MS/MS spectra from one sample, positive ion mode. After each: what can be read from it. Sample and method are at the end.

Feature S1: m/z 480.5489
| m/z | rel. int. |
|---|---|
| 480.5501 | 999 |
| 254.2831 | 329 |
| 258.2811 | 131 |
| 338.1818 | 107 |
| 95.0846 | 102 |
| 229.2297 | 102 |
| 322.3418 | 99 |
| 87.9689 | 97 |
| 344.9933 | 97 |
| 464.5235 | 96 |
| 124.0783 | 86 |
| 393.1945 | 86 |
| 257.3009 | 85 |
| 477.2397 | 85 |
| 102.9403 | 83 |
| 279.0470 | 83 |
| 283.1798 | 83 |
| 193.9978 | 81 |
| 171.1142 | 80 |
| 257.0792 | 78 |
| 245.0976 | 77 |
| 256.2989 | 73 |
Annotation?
Best ion formula, uncertain: C33H70N+. This scan alone may not settle the call. It comes off at 12.2 min.

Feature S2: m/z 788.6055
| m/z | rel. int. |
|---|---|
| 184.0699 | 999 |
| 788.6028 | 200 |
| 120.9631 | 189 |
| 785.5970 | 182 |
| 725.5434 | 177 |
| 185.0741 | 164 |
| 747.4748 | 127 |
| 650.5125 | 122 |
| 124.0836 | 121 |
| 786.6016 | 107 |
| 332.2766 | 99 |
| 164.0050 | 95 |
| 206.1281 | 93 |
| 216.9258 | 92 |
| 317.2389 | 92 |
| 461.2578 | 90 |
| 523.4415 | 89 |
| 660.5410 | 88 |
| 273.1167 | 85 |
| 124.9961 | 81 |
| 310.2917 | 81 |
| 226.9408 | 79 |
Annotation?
Best ion formula, uncertain: C44H85NO8P+. What was isolated is the M+2 isotope of that ion. It comes off at 12.4 min.

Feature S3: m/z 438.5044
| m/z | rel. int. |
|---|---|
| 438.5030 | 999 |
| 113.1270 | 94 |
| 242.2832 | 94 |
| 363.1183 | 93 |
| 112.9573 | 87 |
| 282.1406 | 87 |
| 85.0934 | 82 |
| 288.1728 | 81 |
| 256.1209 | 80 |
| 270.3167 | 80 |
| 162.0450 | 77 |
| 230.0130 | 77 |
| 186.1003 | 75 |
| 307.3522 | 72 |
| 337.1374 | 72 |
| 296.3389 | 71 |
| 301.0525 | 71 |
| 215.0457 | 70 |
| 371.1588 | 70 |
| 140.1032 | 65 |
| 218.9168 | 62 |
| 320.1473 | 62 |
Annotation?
Best ion formula, uncertain: C30H64N+. This scan alone may not settle the call. It comes off at 12.4 min.

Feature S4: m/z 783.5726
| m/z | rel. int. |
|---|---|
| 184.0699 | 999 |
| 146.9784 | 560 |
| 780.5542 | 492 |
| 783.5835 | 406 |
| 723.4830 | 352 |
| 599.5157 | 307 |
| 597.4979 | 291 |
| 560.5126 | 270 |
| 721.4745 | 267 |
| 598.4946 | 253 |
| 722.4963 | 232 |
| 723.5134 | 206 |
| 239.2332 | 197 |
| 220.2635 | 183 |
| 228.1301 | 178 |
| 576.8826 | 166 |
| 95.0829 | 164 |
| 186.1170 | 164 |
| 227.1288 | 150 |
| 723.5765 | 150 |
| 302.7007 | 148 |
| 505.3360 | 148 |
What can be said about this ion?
Best ion formula, uncertain: C42H82NNaO8P+. What was isolated is the M+1 isotope of that ion. It comes off at 12.6 min.

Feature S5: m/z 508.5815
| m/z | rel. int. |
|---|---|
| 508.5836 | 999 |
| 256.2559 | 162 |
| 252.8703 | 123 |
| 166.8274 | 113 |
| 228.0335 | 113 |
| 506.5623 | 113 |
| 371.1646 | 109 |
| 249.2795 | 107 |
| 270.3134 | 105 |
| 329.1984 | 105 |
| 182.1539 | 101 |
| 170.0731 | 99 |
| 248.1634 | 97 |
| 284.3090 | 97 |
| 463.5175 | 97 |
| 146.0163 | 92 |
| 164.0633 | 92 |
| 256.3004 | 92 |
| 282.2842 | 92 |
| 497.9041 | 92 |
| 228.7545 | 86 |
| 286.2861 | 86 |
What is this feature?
Best ion formula, uncertain: C35H74N+. It comes off at 12.7 min.

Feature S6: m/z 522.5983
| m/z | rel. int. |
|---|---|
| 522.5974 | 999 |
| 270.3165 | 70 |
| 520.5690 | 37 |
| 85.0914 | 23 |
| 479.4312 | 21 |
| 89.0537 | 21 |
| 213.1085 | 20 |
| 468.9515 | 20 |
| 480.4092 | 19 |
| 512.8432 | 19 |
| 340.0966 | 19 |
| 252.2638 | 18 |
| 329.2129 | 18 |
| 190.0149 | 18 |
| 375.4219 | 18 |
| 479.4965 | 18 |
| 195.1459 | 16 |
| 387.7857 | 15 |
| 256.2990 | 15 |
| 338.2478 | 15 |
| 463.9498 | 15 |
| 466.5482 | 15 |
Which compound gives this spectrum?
Best ion formula, uncertain: C36H76N+. It comes off at 12.8 min.

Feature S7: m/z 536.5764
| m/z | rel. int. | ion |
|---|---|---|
| 536.5760 | 999 | precursor |
| 264.2669 | 836 | C18H34N+ |
| 282.2773 | 220 | C18H36NO+ |
| 265.2676 | 170 |  |
| 284.2957 | 161 | C18H38NO+ |
| 252.2679 | 157 | C17H34N+ |
| 283.2825 | 122 |  |
| 158.0117 | 92 |  |
| 493.4343 | 86 |  |
| 56.0361 | 85 |  |
| 251.1726 | 78 |  |
| 494.3049 | 78 |  |
| 147.0074 | 77 |  |
| 162.0478 | 77 |  |
| 270.9741 | 77 |  |
| 494.4416 | 77 |  |
| 516.4733 | 77 |  |
| 129.0679 | 76 |  |
| 256.2676 | 76 |  |
| 137.1285 | 75 |  |
| 270.3127 | 75 | C18H40N+ |
| 337.3710 | 75 |  |
Annotation?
[M+H]+ of C36H73NO; a weak lead is N-octadecyloctadecanamide, CCCCCCCCCCCCCCCCCCNC(=O)CCCCCCCCCCCCCCCCC or something close to it. This scan alone may not settle the call. It comes off at 12.8 min.
Ranked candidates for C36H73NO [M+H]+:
N-octadecyloctadecanamide, CCCCCCCCCCCCCCCCCCNC(=O)CCCCCCCCCCCCCCCCC, p=62%
not listed, p=38%

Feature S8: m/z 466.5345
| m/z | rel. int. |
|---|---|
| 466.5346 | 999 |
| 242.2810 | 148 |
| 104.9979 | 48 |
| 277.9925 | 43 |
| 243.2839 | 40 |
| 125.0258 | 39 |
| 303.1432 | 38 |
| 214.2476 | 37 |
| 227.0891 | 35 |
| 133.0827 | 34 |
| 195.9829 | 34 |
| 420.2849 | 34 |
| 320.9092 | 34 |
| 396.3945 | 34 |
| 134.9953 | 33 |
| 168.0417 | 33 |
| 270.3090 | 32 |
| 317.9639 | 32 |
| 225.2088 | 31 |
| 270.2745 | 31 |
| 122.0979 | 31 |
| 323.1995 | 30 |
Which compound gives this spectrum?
Best ion formula, uncertain: C32H68N+. It comes off at 12.8 min.

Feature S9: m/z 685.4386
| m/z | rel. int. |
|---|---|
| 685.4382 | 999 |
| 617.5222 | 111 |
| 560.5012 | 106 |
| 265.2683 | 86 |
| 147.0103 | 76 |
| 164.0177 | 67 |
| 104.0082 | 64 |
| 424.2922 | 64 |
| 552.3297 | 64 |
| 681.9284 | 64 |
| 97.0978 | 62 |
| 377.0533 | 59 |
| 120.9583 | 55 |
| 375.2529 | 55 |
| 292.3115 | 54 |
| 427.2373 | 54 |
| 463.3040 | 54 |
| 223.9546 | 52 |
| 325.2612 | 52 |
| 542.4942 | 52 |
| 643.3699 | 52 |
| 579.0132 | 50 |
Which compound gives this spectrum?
Composition C42H63NaO4P+; not identified further. This ion alone may not settle the call. It comes off at 12.9 min.

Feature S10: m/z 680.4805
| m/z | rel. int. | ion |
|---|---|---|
| 607.3907 | 999 | C38H56O4P+ |
| 551.3297 | 739 | C34H48O4P+ |
| 495.2677 | 377 | C30H40O4P+ |
| 664.4606 | 331 |  |
| 496.2787 | 315 |  |
| 663.4458 | 209 | C42H64O4P+ |
| 608.3949 | 184 |  |
| 309.2061 | 135 |  |
| 369.2544 | 135 |  |
| 484.0522 | 135 |  |
| 493.2802 | 135 |  |
| 563.5435 | 127 |  |
| 341.0709 | 124 |  |
| 144.1846 | 120 |  |
| 243.8423 | 120 |  |
| 408.8912 | 120 |  |
| 283.3074 | 115 |  |
| 552.3345 | 115 |  |
| 177.1265 | 113 | C12H17O+ |
| 185.0741 | 113 |  |
| 440.2073 | 113 |  |
| 175.0294 | 111 |  |
Which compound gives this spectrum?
Best ion formula, uncertain: C42H67NO4P+. It comes off at 12.9 min.
Ranked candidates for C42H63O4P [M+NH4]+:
Tris(2,4-di-tert-butylphenyl)phosphate, CC(C)(C)c1ccc(OP(=O)(Oc2ccc(C(C)(C)C)cc2C(C)(C)C)Oc2ccc(C(C)(C)C)cc2C(C)(C)C)c(C(C)(C)C)c1, p=43%
not listed, p=57%

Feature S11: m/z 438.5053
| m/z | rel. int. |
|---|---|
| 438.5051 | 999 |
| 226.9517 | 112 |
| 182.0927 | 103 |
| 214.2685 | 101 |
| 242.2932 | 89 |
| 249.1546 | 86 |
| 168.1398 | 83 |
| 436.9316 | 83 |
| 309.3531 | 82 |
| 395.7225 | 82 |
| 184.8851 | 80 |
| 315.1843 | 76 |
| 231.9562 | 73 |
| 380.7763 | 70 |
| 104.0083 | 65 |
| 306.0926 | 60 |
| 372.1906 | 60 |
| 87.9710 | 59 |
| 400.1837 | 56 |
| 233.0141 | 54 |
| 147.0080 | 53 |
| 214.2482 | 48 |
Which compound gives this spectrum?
Best ion formula, uncertain: C30H64N+. This scan alone may not settle the call. It comes off at 13.0 min.

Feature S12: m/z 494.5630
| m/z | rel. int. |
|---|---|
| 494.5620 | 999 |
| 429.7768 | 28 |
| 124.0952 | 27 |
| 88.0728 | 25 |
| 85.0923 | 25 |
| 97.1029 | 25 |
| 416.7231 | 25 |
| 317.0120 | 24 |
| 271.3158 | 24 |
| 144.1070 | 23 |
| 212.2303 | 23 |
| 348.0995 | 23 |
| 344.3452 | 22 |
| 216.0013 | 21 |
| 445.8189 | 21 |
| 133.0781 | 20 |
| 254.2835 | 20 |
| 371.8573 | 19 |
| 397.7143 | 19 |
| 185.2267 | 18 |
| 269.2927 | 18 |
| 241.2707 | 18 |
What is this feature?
Best ion formula, uncertain: C34H72N+. This scan alone may not settle the call. It comes off at 13.1 min.

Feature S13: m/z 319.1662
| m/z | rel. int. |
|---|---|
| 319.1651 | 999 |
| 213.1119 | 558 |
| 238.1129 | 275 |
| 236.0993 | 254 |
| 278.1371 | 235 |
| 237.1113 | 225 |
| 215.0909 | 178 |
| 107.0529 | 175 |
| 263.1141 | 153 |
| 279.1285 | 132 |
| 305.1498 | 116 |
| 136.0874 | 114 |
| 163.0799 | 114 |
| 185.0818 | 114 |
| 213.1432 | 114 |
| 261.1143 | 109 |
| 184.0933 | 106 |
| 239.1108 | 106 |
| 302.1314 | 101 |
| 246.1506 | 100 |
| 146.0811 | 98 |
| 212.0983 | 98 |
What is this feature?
Fragments with one fitting formula: 146.0811 C6H12NO3+. It comes off at 13.2 min.

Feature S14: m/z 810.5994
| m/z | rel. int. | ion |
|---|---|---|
| 184.0709 | 999 |  |
| 810.6010 | 285 | precursor |
| 146.9790 | 247 |  |
| 207.9941 | 165 |  |
| 751.5263 | 110 | C43H76O8P+ |
| 808.5818 | 103 |  |
| 749.5123 | 92 |  |
| 185.0758 | 79 |  |
| 627.5320 | 74 | C41H71O4+ |
| 628.5383 | 65 |  |
| 605.5477 | 65 | C39H73O4+ |
| 752.5305 | 61 |  |
| 606.5590 | 55 |  |
| 625.5154 | 52 |  |
| 750.5065 | 48 |  |
| 216.9222 | 46 |  |
| 226.9511 | 45 |  |
| 158.9588 | 44 |  |
Best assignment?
Probably PC 38:4, C46H84NO8P, as [M+H]+. It comes off at 13.2 min.

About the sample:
Organism listed for the study: Homo sapiens
Acquired on: maXis
Preparation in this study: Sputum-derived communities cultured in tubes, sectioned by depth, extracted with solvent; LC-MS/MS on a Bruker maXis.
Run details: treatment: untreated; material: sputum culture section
Project: 3D WinCF Tubes
Tags: cystic fibrosis
